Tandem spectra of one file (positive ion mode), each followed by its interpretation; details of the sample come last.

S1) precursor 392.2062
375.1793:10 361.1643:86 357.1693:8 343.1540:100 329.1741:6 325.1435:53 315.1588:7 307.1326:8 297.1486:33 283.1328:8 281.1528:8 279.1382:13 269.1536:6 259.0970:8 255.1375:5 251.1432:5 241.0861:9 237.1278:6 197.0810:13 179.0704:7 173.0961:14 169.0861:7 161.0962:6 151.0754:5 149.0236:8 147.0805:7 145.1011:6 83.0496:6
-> C21H30NO6+; most likely C21H26O6 as [M+NH4]+. No structure assigned. Retention 552 s.

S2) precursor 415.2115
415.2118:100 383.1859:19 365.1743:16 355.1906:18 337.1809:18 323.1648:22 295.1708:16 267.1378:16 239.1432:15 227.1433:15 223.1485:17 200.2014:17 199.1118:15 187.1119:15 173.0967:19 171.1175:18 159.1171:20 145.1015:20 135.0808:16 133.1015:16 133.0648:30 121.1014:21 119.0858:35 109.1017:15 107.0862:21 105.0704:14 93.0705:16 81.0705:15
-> Ion formula probably C24H31O6+. Retention 607 s.
Peaks: m/z 415.2118 C24H31O6+ (precursor); m/z 383.1859 C23H27O5+; m/z 355.1906 C22H27O4+; m/z 337.1809 C22H25O3+; m/z 323.1648 C21H23O3+; m/z 295.1708 C20H23O2+; m/z 239.1432 C17H19O+; m/z 227.1433 C16H19O+; m/z 223.1485 C17H19+; m/z 199.1118 C14H15O+; m/z 187.1119 C13H15O+; m/z 173.0967 C12H13O+; m/z 171.1175 C13H15+; m/z 159.1171 C12H15+; m/z 145.1015 C11H13+; m/z 135.0808 C9H11O+; m/z 133.1015 C10H13+; m/z 133.0648 C9H9O+; m/z 121.1014 C9H13+; m/z 119.0858 C9H11+; m/z 109.1017 C8H13+; m/z 107.0862 C8H11+; m/z 105.0704 C8H9+; m/z 93.0705 C7H9+; m/z 81.0705 C6H9+

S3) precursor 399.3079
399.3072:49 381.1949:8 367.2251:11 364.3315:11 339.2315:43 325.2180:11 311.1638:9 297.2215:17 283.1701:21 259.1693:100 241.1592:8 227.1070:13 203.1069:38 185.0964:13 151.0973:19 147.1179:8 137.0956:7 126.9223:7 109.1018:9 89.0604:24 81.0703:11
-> The ion is C21H44NaO5+. This ion alone may not settle the call. Retention 667 s.

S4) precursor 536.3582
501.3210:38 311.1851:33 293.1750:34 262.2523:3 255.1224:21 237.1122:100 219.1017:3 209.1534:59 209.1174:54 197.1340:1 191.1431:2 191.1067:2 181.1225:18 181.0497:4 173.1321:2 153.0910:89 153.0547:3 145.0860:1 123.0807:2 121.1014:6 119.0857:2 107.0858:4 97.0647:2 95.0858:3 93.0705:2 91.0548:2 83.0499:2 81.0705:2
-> C30H50NO7+; most likely C30H46O7 as [M+NH4]+. No structure assigned. Retention 658 s.
Peaks: m/z 293.1750 C17H25O4+; m/z 237.1122 C13H17O4+; m/z 209.1534 C13H21O2+; m/z 209.1174 C12H17O3+; m/z 181.1225 C11H17O2+; m/z 153.0910 C9H13O2+; m/z 121.1014 C9H13+; m/z 107.0858 C8H11+

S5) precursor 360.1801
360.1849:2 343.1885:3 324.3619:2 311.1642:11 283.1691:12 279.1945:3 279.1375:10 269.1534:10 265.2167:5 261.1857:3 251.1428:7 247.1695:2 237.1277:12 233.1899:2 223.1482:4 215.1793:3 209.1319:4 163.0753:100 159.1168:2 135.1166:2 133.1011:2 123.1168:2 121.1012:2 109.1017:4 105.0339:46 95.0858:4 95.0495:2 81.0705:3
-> Ion formula probably C20H26NO5+. Retention 627 s.
Peaks: m/z 360.1849 C20H26NO5+ (precursor); m/z 237.1277 C17H17O+; m/z 163.0753 C10H11O2+; m/z 105.0339 C7H5O+; m/z 95.0858 C7H11+

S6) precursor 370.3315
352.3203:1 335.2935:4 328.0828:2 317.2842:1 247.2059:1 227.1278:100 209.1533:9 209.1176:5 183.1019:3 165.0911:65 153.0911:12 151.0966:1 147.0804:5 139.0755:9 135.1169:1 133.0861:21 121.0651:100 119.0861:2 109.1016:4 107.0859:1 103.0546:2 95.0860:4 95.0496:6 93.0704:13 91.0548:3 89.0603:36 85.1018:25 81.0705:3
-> Ion formula probably C22H44NO3+. Retention 641 s.
Peaks: m/z 165.0911 C10H13O2+; m/z 153.0911 C9H13O2+; m/z 147.0804 C10H11O+; m/z 139.0755 C8H11O2+; m/z 121.0651 C8H9O+; m/z 95.0496 C6H7O+; m/z 93.0704 C7H9+; m/z 85.1018 C6H13+

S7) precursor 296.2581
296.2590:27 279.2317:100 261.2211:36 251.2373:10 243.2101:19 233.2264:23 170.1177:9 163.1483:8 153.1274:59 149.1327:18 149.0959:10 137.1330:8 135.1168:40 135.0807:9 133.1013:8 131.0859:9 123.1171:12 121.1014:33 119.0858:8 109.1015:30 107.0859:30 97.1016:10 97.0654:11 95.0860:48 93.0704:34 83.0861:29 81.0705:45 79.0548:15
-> The ion is C18H34NO2+. Retention 618 s.
Peaks: m/z 296.2590 C18H34NO2+ (precursor); m/z 251.2373 C17H31O+; m/z 233.2264 C17H29+; m/z 170.1177 C9H16NO2+; m/z 163.1483 C12H19+; m/z 153.1274 C10H17O+; m/z 149.1327 C11H17+; m/z 149.0959 C10H13O+; m/z 137.1330 C10H17+; m/z 135.1168 C10H15+; m/z 135.0807 C9H11O+; m/z 133.1013 C10H13+; m/z 131.0859 C10H11+; m/z 123.1171 C9H15+; m/z 121.1014 C9H13+; m/z 119.0858 C9H11+; m/z 109.1015 C8H13+; m/z 107.0859 C8H11+; m/z 97.1016 C7H13+; m/z 97.0654 C6H9O+; m/z 95.0860 C7H11+; m/z 93.0704 C7H9+; m/z 83.0861 C6H11+; m/z 81.0705 C6H9+; m/z 79.0548 C6H7+

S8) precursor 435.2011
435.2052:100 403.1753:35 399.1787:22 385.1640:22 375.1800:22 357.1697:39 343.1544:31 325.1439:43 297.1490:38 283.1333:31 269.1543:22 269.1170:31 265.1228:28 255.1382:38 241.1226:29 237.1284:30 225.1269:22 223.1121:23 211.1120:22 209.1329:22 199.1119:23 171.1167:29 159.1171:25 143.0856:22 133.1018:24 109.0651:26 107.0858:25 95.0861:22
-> C23H31O8+; most likely C23H30O8 as [M+H]+. No structure assigned. Retention 551 s.
Peaks: m/z 435.2052 C23H31O8+ (precursor); m/z 403.1753 C22H27O7+; m/z 343.1544 C20H23O5+; m/z 325.1439 C20H21O4+; m/z 297.1490 C19H21O3+; m/z 283.1333 C18H19O3+; m/z 269.1543 C18H21O2+; m/z 255.1382 C17H19O2+; m/z 241.1226 C16H17O2+; m/z 237.1284 C17H17O+; m/z 223.1121 C16H15O+; m/z 211.1120 C15H15O+; m/z 209.1329 C16H17+; m/z 199.1119 C14H15O+; m/z 171.1167 C13H15+; m/z 159.1171 C12H15+; m/z 143.0856 C11H11+; m/z 133.1018 C10H13+; m/z 109.0651 C7H9O+; m/z 107.0858 C8H11+; m/z 95.0861 C7H11+

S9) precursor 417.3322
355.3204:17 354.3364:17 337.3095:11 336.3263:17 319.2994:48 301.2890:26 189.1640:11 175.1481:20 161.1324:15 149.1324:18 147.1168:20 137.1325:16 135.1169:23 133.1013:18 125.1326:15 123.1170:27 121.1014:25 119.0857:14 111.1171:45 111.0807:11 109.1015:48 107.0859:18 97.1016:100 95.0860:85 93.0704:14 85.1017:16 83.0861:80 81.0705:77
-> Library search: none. Ranked ion formulas (unconfirmed): C22H45N2O5+ (71% of fragment height). Low-mass fragments fit 137.1325 C10H17+, 135.1169 C10H15+, 133.1013 C10H13+, 125.1326 C9H17+, 123.1170 C9H15+, 121.1014 C9H13+, 119.0857 C9H11+, 111.1171 C8H15+, 111.0807 C7H11O+, 109.1015 C8H13+, 107.0859 C8H11+, 97.1016 C7H13+, 95.0860 C7H11+, 93.0704 C7H9+, 85.1017 C6H13+, 83.0861 C6H11+, 81.0705 C6H9+. Retention 657 s.

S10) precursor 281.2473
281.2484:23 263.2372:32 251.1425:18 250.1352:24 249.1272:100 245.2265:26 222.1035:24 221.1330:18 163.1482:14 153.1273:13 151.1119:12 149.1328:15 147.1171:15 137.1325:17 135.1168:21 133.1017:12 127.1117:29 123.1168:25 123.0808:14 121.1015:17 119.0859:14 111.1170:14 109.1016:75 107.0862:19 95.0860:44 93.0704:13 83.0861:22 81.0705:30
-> The ion is C18H33O2+. Retention 645 s.
Peaks: m/z 281.2484 C18H33O2+ (precursor); m/z 263.2372 C18H31O+; m/z 245.2265 C18H29+; m/z 163.1482 C12H19+; m/z 153.1273 C10H17O+; m/z 151.1119 C10H15O+; m/z 149.1328 C11H17+; m/z 147.1171 C11H15+; m/z 137.1325 C10H17+; m/z 135.1168 C10H15+; m/z 133.1017 C10H13+; m/z 127.1117 C8H15O+; m/z 123.1168 C9H15+; m/z 123.0808 C8H11O+; m/z 121.1015 C9H13+; m/z 119.0859 C9H11+; m/z 111.1170 C8H15+; m/z 109.1016 C8H13+; m/z 107.0862 C8H11+; m/z 95.0860 C7H11+; m/z 93.0704 C7H9+; m/z 83.0861 C6H11+; m/z 81.0705 C6H9+

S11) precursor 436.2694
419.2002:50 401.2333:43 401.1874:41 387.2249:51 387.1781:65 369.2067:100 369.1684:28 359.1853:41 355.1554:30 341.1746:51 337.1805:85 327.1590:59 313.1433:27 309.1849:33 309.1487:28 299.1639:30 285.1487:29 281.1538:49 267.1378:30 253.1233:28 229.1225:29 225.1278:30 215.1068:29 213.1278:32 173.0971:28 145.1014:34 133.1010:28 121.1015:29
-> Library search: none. No confident formula. Precursor loses H2O + NH3 to 401.2333. Low-mass fragments fit 145.1014 C11H13+, 121.1015 C9H13+. Retention 587 s.

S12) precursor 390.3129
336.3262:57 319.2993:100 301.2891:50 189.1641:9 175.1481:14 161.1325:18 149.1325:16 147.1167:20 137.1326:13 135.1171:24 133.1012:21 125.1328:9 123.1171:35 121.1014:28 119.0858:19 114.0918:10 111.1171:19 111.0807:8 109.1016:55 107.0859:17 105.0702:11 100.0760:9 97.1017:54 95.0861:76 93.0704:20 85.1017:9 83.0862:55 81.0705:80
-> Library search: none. No confident formula. Low-mass fragments fit 149.1325 C11H17+, 137.1326 C10H17+, 135.1171 C10H15+, 133.1012 C10H13+, 125.1328 C9H17+, 123.1171 C9H15+, 121.1014 C9H13+, 119.0858 C9H11+, 114.0918 C6H12NO+, 111.1171 C8H15+, 111.0807 C7H11O+, 109.1016 C8H13+, 107.0859 C8H11+, 105.0702 C8H9+, 100.0760 C5H10NO+, 97.1017 C7H13+, 95.0861 C7H11+, 93.0704 C7H9+, 85.1017 C6H13+, 83.0862 C6H11+, 81.0705 C6H9+. Retention 665 s.

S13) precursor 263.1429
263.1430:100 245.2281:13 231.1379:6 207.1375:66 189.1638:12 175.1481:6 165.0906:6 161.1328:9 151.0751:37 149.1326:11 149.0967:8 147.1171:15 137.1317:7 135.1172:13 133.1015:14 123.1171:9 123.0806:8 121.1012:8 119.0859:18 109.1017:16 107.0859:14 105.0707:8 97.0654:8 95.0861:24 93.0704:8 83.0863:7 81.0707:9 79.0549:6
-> The ion is C19H19O+. This scan alone may not settle the call. Retention 646 s.

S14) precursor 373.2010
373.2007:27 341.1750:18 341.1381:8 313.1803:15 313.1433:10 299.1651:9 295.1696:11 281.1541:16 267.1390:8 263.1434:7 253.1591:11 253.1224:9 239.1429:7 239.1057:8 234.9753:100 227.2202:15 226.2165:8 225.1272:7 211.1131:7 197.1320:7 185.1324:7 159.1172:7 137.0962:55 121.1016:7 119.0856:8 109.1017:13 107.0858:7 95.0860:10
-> The ion is C22H29O5+. Retention 607 s.
Peaks: m/z 373.2007 C22H29O5+ (precursor); m/z 341.1750 C21H25O4+; m/z 313.1803 C20H25O3+; m/z 299.1651 C19H23O3+; m/z 295.1696 C20H23O2+; m/z 281.1541 C19H21O2+; m/z 267.1390 C18H19O2+; m/z 263.1434 C19H19O+; m/z 253.1591 C18H21O+; m/z 253.1224 C17H17O2+; m/z 239.1429 C17H19O+; m/z 225.1272 C16H17O+; m/z 211.1131 C15H15O+; m/z 185.1324 C14H17+; m/z 159.1172 C12H15+; m/z 137.0962 C9H13O+; m/z 121.1016 C9H13+; m/z 119.0856 C9H11+; m/z 109.1017 C8H13+; m/z 107.0858 C8H11+; m/z 95.0860 C7H11+

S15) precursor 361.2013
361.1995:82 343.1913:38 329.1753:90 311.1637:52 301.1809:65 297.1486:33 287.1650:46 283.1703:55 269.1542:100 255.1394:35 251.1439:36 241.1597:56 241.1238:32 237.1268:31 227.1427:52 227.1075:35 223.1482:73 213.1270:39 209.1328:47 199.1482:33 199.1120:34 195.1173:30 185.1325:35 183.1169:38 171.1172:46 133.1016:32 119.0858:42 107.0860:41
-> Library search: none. No confident formula. Precursor loses H2O to 343.1913, CH4O to 329.1753, C2H4O2 to 301.1809, C6H10O5 to 199.1482. Low-mass fragments fit 171.1172 C13H15+, 133.1016 C10H13+, 119.0858 C9H11+, 107.0860 C8H11+. Retention 610 s.

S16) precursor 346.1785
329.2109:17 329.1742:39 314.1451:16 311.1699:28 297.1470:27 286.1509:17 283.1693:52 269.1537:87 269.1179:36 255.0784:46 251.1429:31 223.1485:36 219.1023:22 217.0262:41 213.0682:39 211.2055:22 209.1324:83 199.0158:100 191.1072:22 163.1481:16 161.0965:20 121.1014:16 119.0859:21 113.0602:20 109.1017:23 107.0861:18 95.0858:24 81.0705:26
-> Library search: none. No confident formula. Low-mass fragments fit 121.1014 C9H13+, 119.0859 C9H11+, 113.0602 C6H9O2+, 109.1017 C8H13+, 107.0861 C8H11+, 95.0858 C7H11+, 81.0705 C6H9+. Retention 597 s.

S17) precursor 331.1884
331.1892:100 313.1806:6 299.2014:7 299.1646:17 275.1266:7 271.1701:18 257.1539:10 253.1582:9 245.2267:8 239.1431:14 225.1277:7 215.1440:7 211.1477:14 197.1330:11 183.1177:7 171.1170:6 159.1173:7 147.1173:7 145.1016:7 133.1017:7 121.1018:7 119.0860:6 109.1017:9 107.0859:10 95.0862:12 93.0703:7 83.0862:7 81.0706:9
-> Ion formula probably C18H28NaO4+. This scan alone may not settle the call. Retention 633 s.
Peaks: m/z 331.1892 C18H28NaO4+ (precursor); m/z 275.1266 C14H20NaO4+; m/z 271.1701 C18H23O2+; m/z 257.1539 C17H21O2+; m/z 239.1431 C17H19O+; m/z 225.1277 C16H17O+; m/z 215.1440 C15H19O+; m/z 197.1330 C15H17+; m/z 171.1170 C13H15+; m/z 159.1173 C12H15+; m/z 147.1173 C11H15+; m/z 145.1016 C11H13+; m/z 133.1017 C10H13+; m/z 121.1018 C9H13+; m/z 119.0860 C9H11+; m/z 109.1017 C8H13+; m/z 107.0859 C8H11+; m/z 95.0862 C7H11+; m/z 93.0703 C7H9+; m/z 83.0862 C6H11+; m/z 81.0706 C6H9+

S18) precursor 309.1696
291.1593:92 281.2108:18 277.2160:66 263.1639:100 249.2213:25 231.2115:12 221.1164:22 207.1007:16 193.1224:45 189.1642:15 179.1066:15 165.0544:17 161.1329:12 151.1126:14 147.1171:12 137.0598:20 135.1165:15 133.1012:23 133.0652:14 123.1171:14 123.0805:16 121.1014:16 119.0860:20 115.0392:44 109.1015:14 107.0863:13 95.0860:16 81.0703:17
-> The ion is C17H25O5+. Retention 645 s.
Peaks: m/z 291.1593 C17H23O4+; m/z 193.1224 C12H17O2+; m/z 189.1642 C14H21+; m/z 179.1066 C11H15O2+; m/z 165.0544 C9H9O3+; m/z 161.1329 C12H17+; m/z 151.1126 C10H15O+; m/z 147.1171 C11H15+; m/z 137.0598 C8H9O2+; m/z 135.1165 C10H15+; m/z 133.1012 C10H13+; m/z 133.0652 C9H9O+; m/z 123.1171 C9H15+; m/z 123.0805 C8H11O+; m/z 121.1014 C9H13+; m/z 119.0860 C9H11+; m/z 115.0392 C5H7O3+; m/z 109.1015 C8H13+; m/z 107.0863 C8H11+; m/z 95.0860 C7H11+; m/z 81.0703 C6H9+

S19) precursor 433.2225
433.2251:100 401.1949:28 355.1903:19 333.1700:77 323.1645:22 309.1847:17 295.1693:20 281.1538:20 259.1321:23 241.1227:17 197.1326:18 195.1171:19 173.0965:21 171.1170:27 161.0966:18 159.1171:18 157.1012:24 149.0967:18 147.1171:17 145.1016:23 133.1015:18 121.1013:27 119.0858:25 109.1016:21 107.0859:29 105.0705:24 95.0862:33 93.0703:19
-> C24H33O7+; most likely C24H32O7 as [M+H]+. No structure assigned. Retention 610 s.
Peaks: m/z 433.2251 C24H33O7+ (precursor); m/z 333.1700 C19H25O5+; m/z 323.1645 C21H23O3+; m/z 281.1538 C19H21O2+; m/z 241.1227 C16H17O2+; m/z 197.1326 C15H17+; m/z 195.1171 C15H15+; m/z 173.0965 C12H13O+; m/z 171.1170 C13H15+; m/z 161.0966 C11H13O+; m/z 159.1171 C12H15+; m/z 157.1012 C12H13+; m/z 149.0967 C10H13O+; m/z 147.1171 C11H15+; m/z 145.1016 C11H13+; m/z 133.1015 C10H13+; m/z 121.1013 C9H13+; m/z 119.0858 C9H11+; m/z 109.1016 C8H13+; m/z 107.0859 C8H11+; m/z 105.0705 C8H9+; m/z 95.0862 C7H11+; m/z 93.0703 C7H9+

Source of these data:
Source given for the study: environmental samples
Instrument: Q Exactive
Preparation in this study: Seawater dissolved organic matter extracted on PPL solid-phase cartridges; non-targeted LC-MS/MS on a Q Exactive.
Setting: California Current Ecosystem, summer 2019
Extract: PPL solid-phase extraction
Material: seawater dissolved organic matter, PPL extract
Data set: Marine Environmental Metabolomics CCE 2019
